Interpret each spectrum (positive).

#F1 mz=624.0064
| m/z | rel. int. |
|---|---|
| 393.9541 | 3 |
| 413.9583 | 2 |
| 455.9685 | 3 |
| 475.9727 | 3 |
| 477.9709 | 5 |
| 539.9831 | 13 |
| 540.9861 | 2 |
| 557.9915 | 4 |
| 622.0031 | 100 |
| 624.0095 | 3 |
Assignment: Likely inorganic or metal-containing ion. (p = 0.80). RT 624 s.

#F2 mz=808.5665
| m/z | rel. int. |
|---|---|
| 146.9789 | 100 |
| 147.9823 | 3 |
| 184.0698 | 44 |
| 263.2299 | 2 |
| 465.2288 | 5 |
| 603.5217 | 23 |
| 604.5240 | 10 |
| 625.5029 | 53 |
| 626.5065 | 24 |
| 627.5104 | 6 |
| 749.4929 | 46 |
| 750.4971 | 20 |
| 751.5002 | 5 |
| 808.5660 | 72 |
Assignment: Tentative composition C42H83NO11P+. A better scan would help confirm this. (p = 0.72). RT 611 s.
Structure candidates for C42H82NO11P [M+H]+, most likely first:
CCCCCCCCCCCCCCCC(=O)OCC(COP(=O)([O-])OCC[N+](C)(C)C)OC(=O)CCCCCCCC1OOC(CCCCCCCC)O1 28%
not listed 72%
Assigned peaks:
808.5660 C42H83NO11P+ precursor
749.4929 C39H74O11P+ (C3H9N lost)
625.5029 C37H69O7+

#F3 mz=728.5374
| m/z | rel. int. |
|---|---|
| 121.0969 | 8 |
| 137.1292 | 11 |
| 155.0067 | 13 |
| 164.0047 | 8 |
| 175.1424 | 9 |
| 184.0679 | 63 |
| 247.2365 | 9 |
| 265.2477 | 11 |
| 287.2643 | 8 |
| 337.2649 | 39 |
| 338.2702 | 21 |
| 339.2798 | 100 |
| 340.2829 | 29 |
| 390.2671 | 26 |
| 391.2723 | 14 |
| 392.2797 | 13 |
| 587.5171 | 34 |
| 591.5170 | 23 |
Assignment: Precursor loses C2H8NO4P to 587.5171. No formula scored well. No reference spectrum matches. RT 620 s.

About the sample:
Source: Homo sapiens
Instrument: maXis
Sample: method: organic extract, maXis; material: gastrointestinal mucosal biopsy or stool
Title: Human dataset
Tags: Human, Gastrointestinal tract
